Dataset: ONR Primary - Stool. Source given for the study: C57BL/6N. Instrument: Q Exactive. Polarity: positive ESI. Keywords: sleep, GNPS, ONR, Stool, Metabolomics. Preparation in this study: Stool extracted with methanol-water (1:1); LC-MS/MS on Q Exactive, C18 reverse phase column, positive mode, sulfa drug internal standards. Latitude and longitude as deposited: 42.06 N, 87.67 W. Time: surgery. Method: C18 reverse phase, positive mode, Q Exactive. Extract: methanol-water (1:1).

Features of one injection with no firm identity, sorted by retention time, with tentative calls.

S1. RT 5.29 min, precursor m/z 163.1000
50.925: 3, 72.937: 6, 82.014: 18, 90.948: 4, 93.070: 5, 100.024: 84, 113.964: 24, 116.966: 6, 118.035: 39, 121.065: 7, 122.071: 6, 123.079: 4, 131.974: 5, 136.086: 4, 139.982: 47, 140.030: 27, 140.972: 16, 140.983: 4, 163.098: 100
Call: Formula: undetermined. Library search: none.

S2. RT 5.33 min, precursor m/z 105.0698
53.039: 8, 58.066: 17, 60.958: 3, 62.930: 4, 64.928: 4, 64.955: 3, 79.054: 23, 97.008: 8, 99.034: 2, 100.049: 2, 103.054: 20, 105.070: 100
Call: Ion formula C8H9+; adduct and structure open.

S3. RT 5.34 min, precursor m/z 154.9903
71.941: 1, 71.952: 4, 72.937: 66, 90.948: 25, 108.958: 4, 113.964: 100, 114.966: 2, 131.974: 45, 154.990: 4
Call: Likely inorganic or metal-containing ion.

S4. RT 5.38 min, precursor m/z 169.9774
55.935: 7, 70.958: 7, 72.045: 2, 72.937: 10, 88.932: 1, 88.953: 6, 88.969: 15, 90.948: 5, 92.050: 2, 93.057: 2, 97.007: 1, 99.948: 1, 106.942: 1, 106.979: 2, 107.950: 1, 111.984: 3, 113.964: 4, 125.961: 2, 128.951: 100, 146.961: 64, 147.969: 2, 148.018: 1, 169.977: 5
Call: Likely inorganic or metal-containing ion.

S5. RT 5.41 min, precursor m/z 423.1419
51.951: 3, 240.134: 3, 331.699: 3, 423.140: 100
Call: Ion C22H24NaO7+, likely [M+Na]+ of C22H24O7; structure open.

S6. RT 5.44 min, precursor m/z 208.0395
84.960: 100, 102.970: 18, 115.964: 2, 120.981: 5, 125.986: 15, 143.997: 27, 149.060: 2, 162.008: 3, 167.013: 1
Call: Reads as calcium adduct ion (CaC7H10N3O2+).

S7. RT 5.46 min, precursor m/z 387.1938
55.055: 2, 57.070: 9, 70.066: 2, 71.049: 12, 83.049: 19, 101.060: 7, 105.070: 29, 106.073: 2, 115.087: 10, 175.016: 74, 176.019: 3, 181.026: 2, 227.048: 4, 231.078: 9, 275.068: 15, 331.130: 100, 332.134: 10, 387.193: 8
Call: Neutral losses: C4H8 to 331.130. Formula: undetermined. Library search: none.

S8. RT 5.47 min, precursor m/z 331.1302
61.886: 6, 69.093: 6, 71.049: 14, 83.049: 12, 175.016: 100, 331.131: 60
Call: Tentative formulas, best first: C15H24O6P+ 0.31. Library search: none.

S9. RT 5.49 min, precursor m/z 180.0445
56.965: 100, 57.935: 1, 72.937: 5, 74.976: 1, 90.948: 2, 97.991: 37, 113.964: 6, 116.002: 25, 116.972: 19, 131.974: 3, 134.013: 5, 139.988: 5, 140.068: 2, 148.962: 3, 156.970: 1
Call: Reads as calcium adduct ion (CaC6H10N3O+).

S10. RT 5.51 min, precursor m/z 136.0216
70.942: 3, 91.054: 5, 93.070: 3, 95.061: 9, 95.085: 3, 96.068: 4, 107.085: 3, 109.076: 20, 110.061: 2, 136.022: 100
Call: Likely inorganic or metal-containing ion. This scan alone may not settle the call.

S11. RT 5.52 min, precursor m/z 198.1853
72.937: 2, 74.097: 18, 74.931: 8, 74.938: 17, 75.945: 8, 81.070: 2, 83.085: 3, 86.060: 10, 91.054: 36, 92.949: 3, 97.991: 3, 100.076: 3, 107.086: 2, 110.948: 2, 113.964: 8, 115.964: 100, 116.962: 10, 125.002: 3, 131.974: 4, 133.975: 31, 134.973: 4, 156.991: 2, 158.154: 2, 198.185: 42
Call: Ion formula probably C12H24NO+. This scan alone may not settle the call. Much of the strong signal is not assigned to this ion.

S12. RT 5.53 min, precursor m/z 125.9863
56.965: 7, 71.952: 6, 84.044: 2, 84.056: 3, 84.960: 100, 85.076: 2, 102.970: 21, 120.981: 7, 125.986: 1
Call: Reads as calcium adduct ion (CaC3H4NO2+).

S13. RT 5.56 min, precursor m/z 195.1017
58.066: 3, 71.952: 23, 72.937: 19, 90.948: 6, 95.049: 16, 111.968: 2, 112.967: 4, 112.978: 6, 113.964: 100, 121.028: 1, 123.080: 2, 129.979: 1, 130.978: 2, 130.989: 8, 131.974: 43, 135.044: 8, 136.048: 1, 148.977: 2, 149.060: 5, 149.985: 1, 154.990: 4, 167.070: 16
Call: Ion C11H15O3+, likely [M+H]+ of C11H14O3; structure open. Much of the strong signal is not assigned to this ion.

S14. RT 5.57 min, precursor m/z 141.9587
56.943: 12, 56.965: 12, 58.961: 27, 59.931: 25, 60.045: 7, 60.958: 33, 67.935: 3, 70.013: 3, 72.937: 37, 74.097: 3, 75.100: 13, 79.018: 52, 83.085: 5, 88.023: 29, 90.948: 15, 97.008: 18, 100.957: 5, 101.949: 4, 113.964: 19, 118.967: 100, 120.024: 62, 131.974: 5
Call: Likely inorganic or metal-containing ion.

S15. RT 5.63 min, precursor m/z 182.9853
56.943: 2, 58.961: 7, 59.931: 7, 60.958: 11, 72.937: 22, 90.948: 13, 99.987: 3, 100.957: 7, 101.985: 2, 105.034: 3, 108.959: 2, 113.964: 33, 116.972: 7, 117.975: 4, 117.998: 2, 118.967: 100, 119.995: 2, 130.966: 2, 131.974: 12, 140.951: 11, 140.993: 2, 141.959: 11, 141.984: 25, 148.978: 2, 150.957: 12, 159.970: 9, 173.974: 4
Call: Likely inorganic or metal-containing ion.

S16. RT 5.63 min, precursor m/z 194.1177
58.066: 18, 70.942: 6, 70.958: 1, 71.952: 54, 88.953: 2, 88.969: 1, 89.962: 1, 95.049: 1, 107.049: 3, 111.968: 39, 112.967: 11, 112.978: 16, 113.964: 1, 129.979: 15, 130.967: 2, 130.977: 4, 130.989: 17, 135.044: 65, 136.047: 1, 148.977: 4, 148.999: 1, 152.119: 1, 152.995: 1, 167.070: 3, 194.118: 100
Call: Ion C11H16NO2+, likely [M]+ of C11H16NO2; structure open.
